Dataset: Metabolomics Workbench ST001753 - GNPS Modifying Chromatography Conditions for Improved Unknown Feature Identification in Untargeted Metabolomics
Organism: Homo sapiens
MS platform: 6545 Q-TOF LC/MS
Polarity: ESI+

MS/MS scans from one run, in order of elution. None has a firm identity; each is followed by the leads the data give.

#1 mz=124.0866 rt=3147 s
42.0343 83 C2H4N+ loss of C4H6N2
42.0590 2
59.0619 14 C2H7N2+ loss of C4H3N
66.0331 3
67.0541 8 C5H7+ loss of CH3N3
68.0569 19
83.0609 23 C4H7N2+ loss of C2H3N
106.0717 10
107.0578 5
124.0866 100 C6H10N3+ (precursor)
Ion C6H10N3+, likely [M+H]+ of C6H9N3; structure open.
Structure candidates for C6H9N3 [M+H]+, most likely first: 2,4,6-trimethyl-1,3,5-triazine, Cc1nc(C)nc(C)n1 0.31; not listed 0.69

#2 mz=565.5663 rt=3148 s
45.0441 9
89.0586 12
113.0578 10
180.1056 11
208.2066 13 C14H26N+
281.2950 28 C18H37N2+
282.2780 52 C18H36NO+
299.3041 100 C18H39N2O+
309.3253 23 C20H41N2+
310.3105 72 C20H40NO+
327.3343 63 C20H43N2O+
328.3395 23
549.5101 8
565.5681 87 C36H73N2O2+ (precursor)
[M+H]+ of C36H72N2O2; a weak lead is N-[2-(hexadecanoylamino)ethyl]octadecanamide, CCCCCCCCCCCCCCCCCC(=O)NCCNC(=O)CCCCCCCCCCCCCCC or something close to it.
Structure candidates for C36H72N2O2 [M+H]+, most likely first: N-[2-(hexadecanoylamino)ethyl]octadecanamide, CCCCCCCCCCCCCCCCCC(=O)NCCNC(=O)CCCCCCCCCCCCCCC 0.70; not listed 0.30

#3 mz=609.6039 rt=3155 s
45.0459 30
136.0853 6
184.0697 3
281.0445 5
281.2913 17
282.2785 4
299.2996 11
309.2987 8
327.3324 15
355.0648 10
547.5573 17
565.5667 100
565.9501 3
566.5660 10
Ranked ion formulas (unconfirmed): C42H77N2+ (37% of fragment height).

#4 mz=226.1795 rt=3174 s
67.0551 97 C5H7+
69.0714 50
72.0806 35 C4H10N+
81.0704 72 C6H9+
91.0537 21 C7H7+
93.0706 37 C7H9+
95.0849 52 C7H11+
105.0694 34 C8H9+
107.0859 99 C8H11+
121.0991 17
131.0854 66 C10H11+ loss of C3H13NO2
147.1127 100
163.1491 48 C12H19+ loss of CH5NO2
208.1058 30
The ion is C13H24NO2+.

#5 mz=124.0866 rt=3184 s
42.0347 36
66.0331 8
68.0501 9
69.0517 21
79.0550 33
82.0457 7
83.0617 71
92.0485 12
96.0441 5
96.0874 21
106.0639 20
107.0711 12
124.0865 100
The ion is C6H10N3+.

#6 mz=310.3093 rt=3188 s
44.0136 50 CH2NO+
44.0501 83 C2H6N+
45.0350 86
46.0287 49 CH4NO+
57.0713 100 C4H9+
83.0820 71
95.0828 65
97.0997 55 C7H13+
100.0769 49 C5H10NO+
107.0857 99 C8H11+
114.0903 50 C6H12NO+
121.1004 74 C9H13+
139.1093 47
209.1123 61
Best ion formula, uncertain: C20H40NO+. This scan alone may not settle the call.

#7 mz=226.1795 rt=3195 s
42.0439 21
43.0538 30 C3H7+
55.0545 23 C4H7+
67.0544 29 C5H7+
81.0660 24
86.0576 38
95.0842 52 C7H11+
99.0430 81 C5H7O2+
107.0861 33 C8H11+
113.0568 65
131.0856 100 C10H11+ loss of C3H13NO2
173.1319 20 C13H17+ loss of 2 H2O + NH3
209.7652 27
211.1063 40
Best ion formula, uncertain: C13H24NO2+.

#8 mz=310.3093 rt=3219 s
57.0703 100 C4H9+
69.0704 27 C5H9+
79.0547 25 C6H7+
83.0855 40 C6H11+
86.0958 23 C5H12N+
94.0715 22
95.0858 56 C7H11+
97.0661 53 C6H9O+
100.1138 20
109.1005 27 C8H13+
135.1156 45 C10H15+
163.1491 28 C12H19+
275.2690 20
293.2811 28 C20H37O+ loss of NH3
A weak lead: FA 20:1 amide, C20H39NO, [M+H]+.

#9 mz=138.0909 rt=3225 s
43.0177 25 C2H3O+ loss of C6H9N
56.0499 5 C3H6N+ loss of C5H6O
79.0547 11 C6H7+ loss of C2H5NO
80.0534 4
93.0521 13
93.0682 12
93.0875 2
94.0652 32 C6H8N+ loss of C2H4O
95.0727 25
106.0658 11 C7H8N+ loss of CH4O
110.0979 10
121.0877 83
138.0906 100 C8H12NO+ (precursor)
Ion C8H12NO+, likely [M+H]+ of C8H11NO; structure open.
Structure candidates, most likely first: 2,4,6-Trimethylpyridine 1-oxide, Cc1cc(C)[n+]([O-])c(C)c1 as [M+H]+ 0.25; 1-hydroxy-2,4,5-trimethylpyridin-1-ium, Cc1cc(C)[n+](O)cc1C as [M]+ 0.13; 1-hydroxy-2,3,6-trimethylpyridin-1-ium, Cc1ccc(C)[n+](O)c1C as [M]+ 0.09; 1-hydroxy-2,3,4-trimethylpyridin-1-ium, Cc1cc[n+](O)c(C)c1C as [M]+ 0.07; 2,3,5-trimethyl-1-oxidopyridin-1-ium, Cc1cc(C)c(C)[n+]([O-])c1 as [M+H]+ 0.04; not listed 0.42

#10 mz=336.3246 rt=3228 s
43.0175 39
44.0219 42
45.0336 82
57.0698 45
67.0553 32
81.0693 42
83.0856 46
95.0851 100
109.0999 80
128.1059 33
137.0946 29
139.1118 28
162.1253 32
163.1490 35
Ranked ion formulas (unconfirmed): C22H42NO+ (66% of fragment height). The first would be C22H41NO as [M+H]+. Assuming C22H42NO+: assigned ions: 163.1490 C12H19+, 139.1118 C9H15O+, 137.0946 C9H13O+, 128.1059 C7H14NO+, 109.0999 C8H13+, 95.0851 C7H11+, 83.0856 C6H11+, 81.0693 C6H9+, 67.0553 C5H7+, 57.0698 C4H9+, 45.0336 C2H5O+, 43.0175 C2H3O+.

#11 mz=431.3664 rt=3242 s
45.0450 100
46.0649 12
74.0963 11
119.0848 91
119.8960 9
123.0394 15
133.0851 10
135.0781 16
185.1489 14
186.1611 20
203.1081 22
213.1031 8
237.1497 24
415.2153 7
Small ions: 74.0963 C4H12N+, 46.0649 C2H8N+.

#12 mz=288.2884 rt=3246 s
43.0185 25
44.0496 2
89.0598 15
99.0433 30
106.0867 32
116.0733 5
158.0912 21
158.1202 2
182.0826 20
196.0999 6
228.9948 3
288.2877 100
Best ion formula, uncertain: C17H38NO2+.

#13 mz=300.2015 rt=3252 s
45.0346 100 C2H5O+
89.0598 77 C4H9O2+
108.0503 8
109.1021 17 C8H13+
115.0522 11
133.0852 28 C6H13O3+
163.0768 10
177.1095 10
192.1707 10
201.1257 11
210.1848 8
238.1810 14
241.1136 13
283.1681 8
[M+NH4]+ of C12H26O7, probably Hexaethylene glycol, OCCOCCOCCOCCOCCOCCO.
Structure candidates for C12H26O7 [M+NH4]+, most likely first: Hexaethylene glycol, OCCOCCOCCOCCOCCOCCO 0.86; not listed 0.14

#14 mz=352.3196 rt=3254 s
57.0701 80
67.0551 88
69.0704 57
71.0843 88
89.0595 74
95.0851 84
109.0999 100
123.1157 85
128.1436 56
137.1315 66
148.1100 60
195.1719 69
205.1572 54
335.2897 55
Best ion formula, uncertain: C22H42NO2+.

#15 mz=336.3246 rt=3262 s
57.0698 100 C4H9+
69.0692 66 C5H9+
81.0699 91 C6H9+
83.0847 56 C6H11+
89.0608 58
95.0866 62 C7H11+
100.0750 52 C5H10NO+
123.0789 54 C8H11O+
125.0572 53
125.0939 81
133.1002 47 C10H13+
151.0962 45
161.1321 64 C12H17+
319.2968 45 C22H39O+ loss of NH3
Best ion formula, uncertain: C22H42NO+.

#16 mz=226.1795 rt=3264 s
41.0383 42 C3H5+
43.0178 39 C2H3O+
55.0537 57 C4H7+
79.0535 38 C6H7+
81.0692 100 C6H9+
83.0844 51 C6H11+
91.0533 44 C7H7+
93.0689 38 C7H9+
95.0854 61 C7H11+
97.0675 35
105.0721 39
124.1100 34
145.0978 39
191.1381 47
Best ion formula, uncertain: C13H24NO2+.

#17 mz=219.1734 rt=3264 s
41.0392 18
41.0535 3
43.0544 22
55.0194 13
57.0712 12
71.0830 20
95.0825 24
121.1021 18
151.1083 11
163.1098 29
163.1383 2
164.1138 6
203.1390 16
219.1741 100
Best ion formula, uncertain: C15H23O+. This scan alone may not settle the call.

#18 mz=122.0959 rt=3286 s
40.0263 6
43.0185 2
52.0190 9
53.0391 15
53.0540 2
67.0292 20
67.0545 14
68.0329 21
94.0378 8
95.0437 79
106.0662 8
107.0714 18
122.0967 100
Ion C8H12N+, likely [M+H]+ of C8H11N; structure open.

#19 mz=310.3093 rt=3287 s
55.0555 78 C4H7+
57.0695 44 C4H9+
69.0676 60
71.0858 90 C5H11+
81.0701 100 C6H9+
83.0852 95 C6H11+
85.1003 49 C6H13+
95.0847 48 C7H11+
107.0872 41
111.1154 57 C8H15+
135.1149 53
184.1667 41
275.2709 35 C20H35+ loss of H2O + NH3
310.3055 42
A weak lead: FA 20:1 amide, C20H39NO, [M+H]+.

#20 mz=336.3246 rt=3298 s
43.0177 96 C2H3O+
45.0449 42
57.0707 83 C4H9+
68.0582 39
69.0692 97 C5H9+
81.0705 88 C6H9+
85.1011 51 C6H13+
86.0579 38
95.0859 100 C7H11+
109.0992 65
119.0848 38 C9H11+
121.1036 56
184.1667 37
301.2889 62 C22H37+ loss of H2O + NH3
Best ion formula, uncertain: C22H42NO+. The call may need more than this one scan.

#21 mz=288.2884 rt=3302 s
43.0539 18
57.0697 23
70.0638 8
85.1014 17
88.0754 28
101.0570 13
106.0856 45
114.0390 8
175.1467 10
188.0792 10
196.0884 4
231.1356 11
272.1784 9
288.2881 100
Ranked ion formulas (unconfirmed): C17H38NO2+ (50% of fragment height). The first would be C17H37NO2 as [M+H]+. Assuming C17H38NO2+: assigned ions: 106.0856 C4H12NO2+, 88.0754 C4H10NO+, 85.1014 C6H13+, 70.0638 C4H8N+, 57.0697 C4H9+, 43.0539 C3H7+.

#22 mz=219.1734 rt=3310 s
57.0700 100 C4H9+
117.0669 6
118.0797 6
119.0831 12
123.0420 4
135.0781 8
136.0562 3
159.1100 8
161.0898 4
163.1094 30
177.1211 5
189.1240 5
203.0645 3
219.1713 44
Ion C15H23O+, likely [M+H]+ of C15H22O; structure open. This scan alone may not settle the call.
Structure candidates, most likely first: 3,5-Di-tert-butylbenzaldehyde, CC(C)(C)c1cc(C=O)cc(C(C)(C)C)c1 as [M+H]+ 0.25; 3,5-Di-tert-butyl-4-hydroxybenzyl alcohol, CC(C)(C)c1cc(CO)cc(C(C)(C)C)c1O as [M+H-H2O]+ 0.06; not listed 0.69

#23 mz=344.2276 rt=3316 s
45.0335 83 C2H5O+
74.0966 18
89.0597 100 C4H9O2+
115.0552 15 C9H7+
133.0855 85 C6H13O3+
134.0871 20
181.1563 10
238.1809 11
240.1393 9
244.0970 14
253.2330 7
301.1561 11
308.2923 7
326.3396 9
Likely heptaethylene glycol, OCCOCCOCCOCCOCCOCCOCCO or a close isomer (C14H30O8, [M+NH4]+). Likely class: Organooxygen compounds.
Structure candidates for C14H30O8 [M+NH4]+, most likely first: heptaethylene glycol, OCCOCCOCCOCCOCCOCCOCCO 0.42; not listed 0.58

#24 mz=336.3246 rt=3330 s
43.0179 44 C2H3O+
55.0549 100 C4H7+
57.0704 77 C4H9+
81.0700 49 C6H9+
95.0869 84 C7H11+
97.1003 90 C7H13+
111.1158 77 C8H15+
121.1009 46 C9H13+
123.0807 45 C8H11O+
123.1184 48
149.1334 44 C11H17+
153.1244 44
168.1419 46
319.2975 50 C22H39O+ loss of NH3
Best ion formula, uncertain: C22H42NO+.

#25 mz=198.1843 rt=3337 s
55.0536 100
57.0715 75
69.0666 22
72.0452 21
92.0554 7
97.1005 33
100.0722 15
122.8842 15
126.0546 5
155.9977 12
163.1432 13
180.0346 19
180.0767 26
Ion C12H24NO+, likely [M+H]+ of C12H23NO; structure open.

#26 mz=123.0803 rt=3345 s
42.0329 13
43.0179 49 C2H3O+ loss of C6H8
55.0546 28 C4H7+ loss of C4H4O
67.0532 43 C5H7+ loss of C3H4O
68.0273 21
77.0383 61 C6H5+ loss of C2H6O
79.0538 68 C6H7+ loss of C2H4O
81.0693 32 C6H9+ loss of C2H2O
82.0721 13
95.0862 45 C7H11+ loss of CO
105.0671 12
107.0466 12
108.0933 18
123.0816 100 C8H11O+ (precursor)
Ion C8H11O+, likely [M+H]+ of C8H10O; structure open.
Structure candidates for C8H10O [M+H]+, most likely first: 3,4-Xylenol, Cc1ccc(O)cc1C 0.15; not listed 0.85

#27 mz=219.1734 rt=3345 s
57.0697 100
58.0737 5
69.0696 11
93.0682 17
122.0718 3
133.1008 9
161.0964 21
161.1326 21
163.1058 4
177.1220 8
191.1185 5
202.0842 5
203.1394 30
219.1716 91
Ranked ion formulas (unconfirmed): C15H23O+ (52% of fragment height). Small ions: 161.1326 C12H17+, 69.0696 C5H9+, 57.0697 C4H9+.

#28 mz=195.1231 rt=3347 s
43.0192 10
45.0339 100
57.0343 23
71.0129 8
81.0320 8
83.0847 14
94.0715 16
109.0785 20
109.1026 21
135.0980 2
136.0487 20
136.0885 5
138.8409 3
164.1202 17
Ranked ion formulas (unconfirmed): C8H19O5+ (55% of fragment height). The first would be C8H18O5 as [M+H]+. Assuming C8H19O5+: peaks explained: 83.0847 C6H11+, 81.0320 C5H5O+, 71.0129 C3H3O2+, 57.0343 C3H5O+, 45.0339 C2H5O+, 43.0192 C2H3O+.

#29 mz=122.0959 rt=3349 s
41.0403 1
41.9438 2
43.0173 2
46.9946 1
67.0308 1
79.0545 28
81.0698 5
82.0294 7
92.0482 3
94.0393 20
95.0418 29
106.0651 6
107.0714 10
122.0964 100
Ion C8H12N+, likely [M+H]+ of C8H11N; structure open.
